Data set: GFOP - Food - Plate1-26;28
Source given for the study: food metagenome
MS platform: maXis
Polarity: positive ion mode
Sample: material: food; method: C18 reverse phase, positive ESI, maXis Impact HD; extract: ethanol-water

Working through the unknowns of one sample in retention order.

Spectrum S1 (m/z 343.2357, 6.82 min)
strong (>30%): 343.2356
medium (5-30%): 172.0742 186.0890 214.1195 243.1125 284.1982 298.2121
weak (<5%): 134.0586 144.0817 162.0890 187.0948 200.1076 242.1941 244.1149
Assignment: Mass differences fit CH3NO to 298.2121. No formula scored well. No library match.

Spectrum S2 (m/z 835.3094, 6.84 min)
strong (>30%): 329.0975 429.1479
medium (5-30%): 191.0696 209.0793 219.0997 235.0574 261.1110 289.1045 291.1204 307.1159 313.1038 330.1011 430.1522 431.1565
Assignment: Best ion formula, uncertain: C42H52NaO16+. Estimated probability 0.74.
Peak assignments: 191.0696 = C11H11O3+ | 209.0793 = C11H13O4+ | 261.1110 = C15H17O4+ | 329.0975 = C16H18NaO6+

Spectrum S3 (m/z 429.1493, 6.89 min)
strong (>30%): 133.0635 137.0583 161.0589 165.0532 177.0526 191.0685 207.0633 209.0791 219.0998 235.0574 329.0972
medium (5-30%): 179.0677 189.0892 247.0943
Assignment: Tentatively CC=C(C)C(=O)OC(c1cc(OC)c2c(c1)OCO2)C(C)OC(=O)C1(C)OC1C or a related isomer (C21H26O8, [M+Na]+). Likely class: Benzodioxoles. Estimated probability 0.51.
Structure candidates for C21H26O8 [M+Na]+, most likely first: CC=C(C)C(=O)OC(c1cc(OC)c2c(c1)OCO2)C(C)OC(=O)C1(C)OC1C (19%) | COc1cc(C(OC(=O)C=C(C)C)C(C)OC(=O)C2(C)OC2C)cc2c1OCO2 (14%) | none of these (67%)
Peak assignments: 133.0635 = C9H9O+ | 137.0583 = C8H9O2+ | 161.0589 = C10H9O2+ | 165.0532 = C9H9O3+ | 179.0677 = C8H12NaO3+ | 329.0972 = C16H18NaO6+

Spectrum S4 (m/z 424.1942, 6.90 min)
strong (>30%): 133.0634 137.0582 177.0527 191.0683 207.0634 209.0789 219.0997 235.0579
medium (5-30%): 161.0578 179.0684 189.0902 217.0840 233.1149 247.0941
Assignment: C21H30NO8+; most likely C21H26O8 as [M+NH4]+. No structure assigned. Likely class: Benzodioxoles. Another ion of the same compound would help confirm this. Estimated probability 0.86.
Peak assignments: 133.0634 = C9H9O+ | 137.0582 = C8H9O2+ | 177.0527 = C10H9O3+ | 179.0684 = C10H11O3+ | 189.0902 = C12H13O2+ | 191.0683 = C11H11O3+ | 207.0634 = C11H11O4+ | 209.0789 = C11H13O4+ | 217.0840 = C13H13O3+ | 219.0997 = C13H15O3+ | 233.1149 = C14H17O3+ | 235.0579 = C12H11O5+ | 247.0941 = C14H15O4+

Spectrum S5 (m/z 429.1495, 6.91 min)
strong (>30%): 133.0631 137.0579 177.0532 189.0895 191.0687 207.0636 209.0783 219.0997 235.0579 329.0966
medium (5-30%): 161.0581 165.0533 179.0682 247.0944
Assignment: Tentatively CC=C(C)C(=O)OC(c1cc(OC)c2c(c1)OCO2)C(C)OC(=O)C1(C)OC1C or a related isomer (C21H26O8, [M+Na]+). Likely class: Benzodioxoles. Estimated probability 0.51.
Structure candidates for C21H26O8 [M+Na]+, most likely first: CC=C(C)C(=O)OC(c1cc(OC)c2c(c1)OCO2)C(C)OC(=O)C1(C)OC1C (19%) | COc1cc(C(OC(=O)C=C(C)C)C(C)OC(=O)C2(C)OC2C)cc2c1OCO2 (14%) | none of these (67%)
Peak assignments: 133.0631 = C9H9O+ | 137.0579 = C6H10NaO2+ | 161.0581 = C10H9O2+ | 165.0533 = C9H9O3+ | 177.0532 = C10H9O3+ | 189.0895 = C12H13O2+ | 191.0687 = C11H11O3+ | 207.0636 = C11H11O4+ | 209.0783 = C9H14NaO4+ | 329.0966 = C16H18NaO6+

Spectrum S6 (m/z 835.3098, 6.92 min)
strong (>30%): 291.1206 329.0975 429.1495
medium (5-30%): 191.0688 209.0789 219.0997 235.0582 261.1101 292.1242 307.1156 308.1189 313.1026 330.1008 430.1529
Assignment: Best ion formula, uncertain: C42H52NaO16+. Estimated probability 0.74.
Peak assignments: 191.0688 = C11H11O3+ | 313.1026 = C16H18NaO5+ | 329.0975 = C16H18NaO6+

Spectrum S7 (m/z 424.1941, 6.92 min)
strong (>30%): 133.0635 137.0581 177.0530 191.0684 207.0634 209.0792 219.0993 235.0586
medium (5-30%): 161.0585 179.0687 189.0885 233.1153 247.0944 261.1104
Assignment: C21H30NO8+; most likely C21H26O8 as [M+NH4]+. No structure assigned. Likely class: Benzodioxoles. Another ion of the same compound would help confirm this. Estimated probability 0.84.
Peak assignments: 133.0635 = C9H9O+ | 137.0581 = C8H9O2+ | 161.0585 = C10H9O2+ | 177.0530 = C10H9O3+ | 179.0687 = C10H11O3+ | 191.0684 = C11H11O3+ | 207.0634 = C11H11O4+ | 209.0792 = C11H13O4+ | 219.0993 = C13H15O3+ | 233.1153 = C14H17O3+ | 235.0586 = C12H11O5+ | 247.0944 = C14H15O4+ | 261.1104 = C15H17O4+

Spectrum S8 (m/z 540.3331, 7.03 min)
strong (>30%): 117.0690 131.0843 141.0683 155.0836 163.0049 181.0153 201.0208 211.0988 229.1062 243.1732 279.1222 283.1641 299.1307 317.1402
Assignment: Low-mass fragments fit 117.0690 C9H9+. No formula scored well. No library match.

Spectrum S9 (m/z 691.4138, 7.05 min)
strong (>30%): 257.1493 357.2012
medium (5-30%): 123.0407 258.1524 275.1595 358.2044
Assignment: Best ion formula, uncertain: C40H60NaO8+. Likely class: Prenol lipids. Estimated probability 0.82.
Peak assignments: 123.0407 = C5H8NaO2+ | 257.1493 = C15H22NaO2+ | 275.1595 = C15H24NaO3+ | 357.2012 = C20H30NaO4+

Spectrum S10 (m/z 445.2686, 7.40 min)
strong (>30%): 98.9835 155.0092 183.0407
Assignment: Best ion formula, uncertain: C23H42O6P+. Another ion of the same compound would help confirm this. Estimated probability 0.77.
Peak assignments: 98.9835 = H4O4P+ | 155.0092 = C3H8O5P+ | 183.0407 = C5H12O5P+

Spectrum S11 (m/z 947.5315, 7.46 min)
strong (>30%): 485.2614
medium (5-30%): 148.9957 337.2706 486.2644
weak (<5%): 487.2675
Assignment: Best ion formula, uncertain: C46H86NaO14P2+. Estimated probability 0.85.
Peak assignments: 148.9957 = C2H7NaO4P+

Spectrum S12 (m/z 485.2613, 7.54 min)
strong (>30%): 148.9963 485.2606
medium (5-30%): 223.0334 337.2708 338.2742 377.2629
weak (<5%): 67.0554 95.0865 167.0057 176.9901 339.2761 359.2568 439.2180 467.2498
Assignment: Tentatively CCCCCC=CCC=CCCCCCCCC(=O)OCC(O)COP(=O)(O)OCC or a related isomer (C23H43O7P, [M+Na]+). Likely class: Glycerophospholipids. Estimated probability 0.56.
Structure candidates for C23H43O7P [M+Na]+, most likely first: CCCCCC=CCC=CCCCCCCCC(=O)OCC(O)COP(=O)(O)OCC (56%) | CCCCCC=CCC=CCCCCCCCC(=O)OC(CO)COP(=O)(O)OCC (in silico) (5%) | none of these (39%)
Peak assignments: 148.9963 = C2H7NaO4P+ | 223.0334 = C5H13NaO6P+ | 359.2568 = C21H36NaO3+ | 377.2629 = C21H38NaO4+ | 439.2180 = C21H37NaO6P+ loss of C2H6O | 467.2498 = C23H41NaO6P+ loss of H2O | 485.2606 = C23H43NaO7P+ (precursor)

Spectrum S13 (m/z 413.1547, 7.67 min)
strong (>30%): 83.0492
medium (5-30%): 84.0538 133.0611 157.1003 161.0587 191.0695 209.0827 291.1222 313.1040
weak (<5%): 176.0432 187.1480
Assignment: Tentatively CC=C(C)C(=O)OC(C)C(OC(=O)C(C)=CC)c1cc(OC)c2c(c1)OCO2 (C21H26O7, [M+Na]+). Likely class: Benzodioxoles. Estimated probability 0.51.
Structure candidates for C21H26O7 [M+Na]+, most likely first: CC=C(C)C(=O)OC(C)C(OC(=O)C(C)=CC)c1cc(OC)c2c(c1)OCO2 (51%) | none of these (49%)
Peak assignments: 83.0492 = C5H7O+ | 133.0611 = C7H10NaO+ | 157.1003 = C12H13+ | 161.0587 = C10H9O2+ | 187.1480 = C14H19+ | 191.0695 = C11H11O3+ | 291.1222 = C16H19O5+

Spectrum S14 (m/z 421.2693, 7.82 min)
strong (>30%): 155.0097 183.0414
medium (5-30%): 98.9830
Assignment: Best ion formula, uncertain: C21H42O6P+. Estimated probability 0.58.
Peak assignments: 98.9830 = H4O4P+ | 155.0097 = C3H8O5P+ | 183.0414 = C5H12O5P+

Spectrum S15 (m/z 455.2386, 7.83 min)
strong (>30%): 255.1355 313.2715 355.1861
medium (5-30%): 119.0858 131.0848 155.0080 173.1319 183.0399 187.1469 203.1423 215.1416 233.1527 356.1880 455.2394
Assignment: C25H36NaO6+; most likely C25H36O6 as [M+Na]+. No structure assigned. Likely class: Prenol lipids. A better scan would help confirm this. Estimated probability 0.90.
Peak assignments: 119.0858 = C9H11+ | 131.0848 = C10H11+ | 173.1319 = C13H17+ | 183.0399 = C10H8NaO2+ | 187.1469 = C14H19+ | 203.1423 = C14H19O+ | 215.1416 = C15H19O+ | 233.1527 = C15H21O2+ | 355.1861 = C20H28NaO4+ | 455.2394 = C25H36NaO6+ (precursor)

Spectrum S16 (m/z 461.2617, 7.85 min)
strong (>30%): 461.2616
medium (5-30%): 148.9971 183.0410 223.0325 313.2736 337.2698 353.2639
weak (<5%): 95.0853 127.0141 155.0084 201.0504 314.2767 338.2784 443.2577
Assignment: Tentatively CCCCCCCCCCCCCCCC(=O)OCC(O)COP(=O)(O)OCC or a related isomer (C21H43O7P, [M+Na]+). Likely class: Glycerophospholipids. Estimated probability 0.66.
Structure candidates for C21H43O7P [M+Na]+, most likely first: CCCCCCCCCCCCCCCC(=O)OCC(O)COP(=O)(O)OCC (66%) | none of these (34%)
Peak assignments: 95.0853 = C7H11+ | 148.9971 = C2H7NaO4P+ | 223.0325 = C5H13NaO6P+ | 313.2736 = C19H37O3+ | 337.2698 = C19H38NaO3+ | 353.2639 = C19H38NaO4+ | 461.2616 = C21H43NaO7P+ (precursor)

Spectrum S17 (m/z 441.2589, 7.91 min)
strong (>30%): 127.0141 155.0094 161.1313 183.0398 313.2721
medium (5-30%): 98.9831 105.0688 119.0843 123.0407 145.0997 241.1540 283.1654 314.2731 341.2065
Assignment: Tentatively CCCCCCCCCCCCCC(=O)OCC(O)COP(=O)(O)OCC(C)O or a related isomer (C20H41O8P, [M+H]+). Estimated probability 0.51.
Structure candidates for C20H41O8P [M+H]+, most likely first: CCCCCCCCCCCCCCCC(=O)OC(COCO)COP(=O)(O)O (7%) | CCCCCCCCCCCCCC(=O)OCC(O)COP(=O)(O)OCC(C)O (4%) | none of these (89%)
Peak assignments: 98.9831 = H4O4P+ | 105.0688 = C8H9+ | 119.0843 = C9H11+ | 127.0141 = C2H8O4P+ | 145.0997 = C11H13+ | 155.0094 = C3H8O5P+ | 161.1313 = C12H17+ | 183.0398 = C5H12O5P+ | 241.1540 = C10H26O4P+ | 283.1654 = C12H28O5P+ | 313.2721 = C19H37O3+ | 341.2065 = C15H34O6P+

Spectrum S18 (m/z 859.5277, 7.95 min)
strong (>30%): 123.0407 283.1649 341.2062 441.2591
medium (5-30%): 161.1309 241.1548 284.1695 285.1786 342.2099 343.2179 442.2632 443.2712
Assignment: Best ion formula, uncertain: C50H76NaO10+. Likely class: Prenol lipids. Estimated probability 0.80.
Peak assignments: 123.0407 = C5H8NaO2+ | 161.1309 = C12H17+ | 241.1548 = C15H22NaO+ | 283.1649 = C17H24NaO2+ | 341.2062 = C20H30NaO3+

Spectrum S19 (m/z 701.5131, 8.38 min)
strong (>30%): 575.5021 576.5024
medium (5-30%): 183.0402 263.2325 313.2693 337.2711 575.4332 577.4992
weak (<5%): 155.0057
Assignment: Tentatively 1-palmitoyl-2-linoleoyl-glycero-3-phosphoethanol, CCCCCC=CCC=CCCCCCCCC(=O)OC(COC(=O)CCCCCCCCCCCCCCC)COP(=O)(O)OCC or a related isomer (C39H73O8P, [M+H]+). Likely class: Glycerophospholipids. Estimated probability 0.54.
Structure candidates for C39H73O8P [M+H]+, most likely first: 1-palmitoyl-2-linoleoyl-glycero-3-phosphoethanol, CCCCCC=CCC=CCCCCCCCC(=O)OC(COC(=O)CCCCCCCCCCCCCCC)COP(=O)(O)OCC (54%) | CCCCCC=CCC=CCCCCCCCC(=O)OCC(COP(=O)(O)OCC)OC(=O)CCCCCCCCCCCCCCC (13%) | CCCCCC=CCC=CCCCCCCCC(=O)OC(COC(=O)C(C)CCCCCCCCCCCCC)COP(=O)(O)OCC (3%) | none of these (30%)
Peak assignments: 183.0402 = C5H12O5P+ | 337.2711 = C21H37O3+ | 575.5021 = C37H67O4+

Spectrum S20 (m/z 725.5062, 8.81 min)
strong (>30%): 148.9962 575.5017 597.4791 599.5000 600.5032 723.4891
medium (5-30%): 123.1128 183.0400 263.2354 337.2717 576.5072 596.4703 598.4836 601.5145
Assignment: Tentatively CCCCCC=CCC=CCCCCCCCC(=O)OCC(COP(=O)(O)OCC)OC(=O)CCCCCCCC=CCC=CCCCCC or a related isomer (C41H73O8P, [M+H]+). Likely class: Glycerophospholipids. Estimated probability 0.53.
Structure candidates for C41H73O8P [M+H]+, most likely first: CCCCCC=CCC=CCCCCCCCC(=O)OCC(COP(=O)(O)OCC)OC(=O)CCCCCCCC=CCC=CCCCCC (53%) | CCC=CCC=CCC=CCCCCCCCCCC(=O)OC(COC(=O)CCCCCCCC=CCCCCCC)COP(=O)(O)OCC (7%) | CCCCC=CCC=CCCCCCCCC(=O)OCC(COP(=O)(O)OCC)OC(=O)CCCCCCCC=CCC=CCCCCCC (3%) | none of these (37%)
Peak assignments: 183.0400 = C5H12O5P+ | 263.2354 = C18H31O+ | 337.2717 = C21H37O3+ | 575.5017 = C37H67O4+ | 599.5000 = C39H67O4+ | 601.5145 = C39H69O4+

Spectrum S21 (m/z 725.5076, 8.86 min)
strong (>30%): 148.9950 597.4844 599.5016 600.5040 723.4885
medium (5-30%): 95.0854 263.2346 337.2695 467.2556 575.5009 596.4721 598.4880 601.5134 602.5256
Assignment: Tentatively CCCCCC=CCC=CCCCCCCCC(=O)OCC(COP(=O)(O)OCC)OC(=O)CCCCCCCC=CCC=CCCCCC or a related isomer (C41H73O8P, [M+H]+). Likely class: Glycerophospholipids. Estimated probability 0.53.
Structure candidates for C41H73O8P [M+H]+, most likely first: CCCCCC=CCC=CCCCCCCCC(=O)OCC(COP(=O)(O)OCC)OC(=O)CCCCCCCC=CCC=CCCCCC (53%) | CCC=CCC=CCC=CCCCCCCCCCC(=O)OC(COC(=O)CCCCCCCC=CCCCCCC)COP(=O)(O)OCC (7%) | CCCCC=CCC=CCCCCCCCC(=O)OCC(COP(=O)(O)OCC)OC(=O)CCCCCCCC=CCC=CCCCCCC (3%) | none of these (37%)
Peak assignments: 95.0854 = C7H11+ | 263.2346 = C18H31O+ | 467.2556 = C25H40O6P+ | 575.5009 = C37H67O4+ | 599.5016 = C39H67O4+ | 601.5134 = C39H69O4+ | 602.5256 = C39H70O4+•

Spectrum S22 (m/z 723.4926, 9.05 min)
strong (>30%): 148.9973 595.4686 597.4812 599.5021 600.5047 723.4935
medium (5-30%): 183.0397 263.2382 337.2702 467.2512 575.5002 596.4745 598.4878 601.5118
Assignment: Best ion formula, uncertain: C41H72O8P+. This spectrum alone may not be enough to confirm it. Estimated probability 0.51.
Structure candidates for C41H71O8P [M+H]+, most likely first: CCC=CCC=CCC=CCCCCCCCC(=O)OC(COC(=O)CCCCCCCC=CCC=CCCCCC)COP(=O)(O)OCC (15%) | none of these (85%)
Peak assignments: 183.0397 = C5H12O5P+ | 337.2702 = C21H37O3+ | 467.2512 = C25H40O6P+ | 575.5002 = C37H67O4+ | 599.5021 = C39H67O4+ | 723.4935 = C41H72O8P+ (precursor)

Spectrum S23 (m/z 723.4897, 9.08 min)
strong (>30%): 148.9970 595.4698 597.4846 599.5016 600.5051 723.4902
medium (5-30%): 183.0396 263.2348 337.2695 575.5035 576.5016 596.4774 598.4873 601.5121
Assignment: Best ion formula, uncertain: C39H73NaO8P+. Another ion of the same compound would help confirm this. Estimated probability 0.73.
Peak assignments: 148.9970 = C2H7NaO4P+ | 337.2695 = C19H38NaO3+ | 575.5035 = C37H67O4+ | 599.5016 = C37H68NaO4+ | 601.5121 = C37H70NaO4+ | 723.4902 = C39H73NaO8P+ (precursor)

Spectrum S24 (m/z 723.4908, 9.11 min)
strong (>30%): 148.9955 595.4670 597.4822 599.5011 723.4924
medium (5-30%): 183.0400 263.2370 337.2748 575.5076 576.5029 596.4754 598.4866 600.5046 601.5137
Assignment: Tentatively CCCCCC=CCC=CCCCCCCCC(=O)OCC(COP(=O)(O)OCC)OC(=O)CCCCCCCCCCCCCCC or a related isomer (C39H73O8P, [M+Na]+). Likely class: Glycerophospholipids. Another ion of the same compound would help confirm this. Estimated probability 0.51.
Peak assignments: 263.2370 = C18H31O+ | 337.2748 = C21H37O3+ | 599.5011 = C37H68NaO4+ | 601.5137 = C37H70NaO4+ | 723.4924 = C39H73NaO8P+ (precursor)

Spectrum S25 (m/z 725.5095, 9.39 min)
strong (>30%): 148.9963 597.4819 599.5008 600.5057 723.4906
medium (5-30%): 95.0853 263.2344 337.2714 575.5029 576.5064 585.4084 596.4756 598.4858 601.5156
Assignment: Tentatively CCCCCC=CCC=CCCCCCCCC(=O)OCC(COP(=O)(O)OCC)OC(=O)CCCCCCCC=CCC=CCCCCC or a related isomer (C41H73O8P, [M+H]+). Likely class: Glycerophospholipids. Estimated probability 0.53.
Structure candidates for C41H73O8P [M+H]+, most likely first: CCCCCC=CCC=CCCCCCCCC(=O)OCC(COP(=O)(O)OCC)OC(=O)CCCCCCCC=CCC=CCCCCC (53%) | CCC=CCC=CCC=CCCCCCCCCCC(=O)OC(COC(=O)CCCCCCCC=CCCCCCC)COP(=O)(O)OCC (7%) | CCCCC=CCC=CCCCCCCCC(=O)OCC(COP(=O)(O)OCC)OC(=O)CCCCCCCC=CCC=CCCCCCC (3%) | none of these (37%)
Peak assignments: 95.0853 = C7H11+ | 263.2344 = C18H31O+ | 337.2714 = C21H37O3+ | 575.5029 = C37H67O4+ | 599.5008 = C39H67O4+ | 601.5156 = C39H69O4+

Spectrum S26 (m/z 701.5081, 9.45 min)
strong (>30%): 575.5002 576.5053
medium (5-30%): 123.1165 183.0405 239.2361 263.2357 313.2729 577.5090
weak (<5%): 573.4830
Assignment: Tentatively 1-palmitoyl-2-linoleoyl-glycero-3-phosphoethanol, CCCCCC=CCC=CCCCCCCCC(=O)OC(COC(=O)CCCCCCCCCCCCCCC)COP(=O)(O)OCC or a related isomer (C39H73O8P, [M+H]+). Likely class: Glycerophospholipids. Estimated probability 0.56.
Structure candidates for C39H73O8P [M+H]+, most likely first: 1-palmitoyl-2-linoleoyl-glycero-3-phosphoethanol, CCCCCC=CCC=CCCCCCCCC(=O)OC(COC(=O)CCCCCCCCCCCCCCC)COP(=O)(O)OCC (56%) | CCCCCC=CCC=CCCCCCCCC(=O)OCC(COP(=O)(O)OCC)OC(=O)CCCCCCCCCCCCCCC (13%) | CCCCCC=CCC=CCCCCCCCC(=O)OC(COC(=O)C(C)CCCCCCCCCCCCC)COP(=O)(O)OCC (3%) | none of these (28%)
Peak assignments: 123.1165 = C9H15+ | 183.0405 = C5H12O5P+ | 239.2361 = C16H31O+ | 263.2357 = C18H31O+ | 313.2729 = C19H37O3+ | 573.4830 = C37H65O4+ | 575.5002 = C37H67O4+

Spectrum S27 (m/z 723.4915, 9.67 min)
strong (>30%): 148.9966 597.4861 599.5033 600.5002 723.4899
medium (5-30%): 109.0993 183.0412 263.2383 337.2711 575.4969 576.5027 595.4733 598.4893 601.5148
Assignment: Best ion formula, uncertain: C39H73NaO8P+. Another ion of the same compound would help confirm this. Estimated probability 0.71.
Peak assignments: 148.9966 = C2H7NaO4P+ | 601.5148 = C37H70NaO4+ | 723.4899 = C39H73NaO8P+ (precursor)

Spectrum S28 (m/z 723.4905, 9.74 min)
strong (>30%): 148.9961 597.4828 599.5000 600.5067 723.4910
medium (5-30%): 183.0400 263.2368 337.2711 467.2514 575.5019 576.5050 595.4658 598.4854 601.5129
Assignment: C41H72O8P+; most likely C41H71O8P as [M+H]+. No structure assigned. A better scan would help confirm this. Estimated probability 0.79.
Structure candidates for C41H71O8P [M+H]+, most likely first: CCC=CCC=CCC=CCCCCCCCC(=O)OC(COC(=O)CCCCCCCC=CCC=CCCCCC)COP(=O)(O)OCC (30%) | none of these (70%)
Peak assignments: 183.0400 = C5H12O5P+ | 263.2368 = C18H31O+ | 337.2711 = C21H37O3+ | 467.2514 = C25H40O6P+ | 575.5019 = C37H67O4+ | 599.5000 = C39H67O4+ | 600.5067 = C39H68O4+• | 723.4910 = C41H72O8P+ (precursor)

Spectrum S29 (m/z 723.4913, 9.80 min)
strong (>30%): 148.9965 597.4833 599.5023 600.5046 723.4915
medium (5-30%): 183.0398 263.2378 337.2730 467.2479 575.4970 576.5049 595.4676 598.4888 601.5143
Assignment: C41H72O8P+; most likely C41H71O8P as [M+H]+. No structure assigned. A better scan would help confirm this. Estimated probability 0.88.
Structure candidates for C41H71O8P [M+H]+, most likely first: CCC=CCC=CCC=CCCCCCCCC(=O)OC(COC(=O)CCCCCCCC=CCC=CCCCCC)COP(=O)(O)OCC (38%) | none of these (62%)
Peak assignments: 183.0398 = C5H12O5P+ | 263.2378 = C18H31O+ | 337.2730 = C21H37O3+ | 599.5023 = C39H67O4+ | 601.5143 = C39H69O4+ | 723.4915 = C41H72O8P+ (precursor)
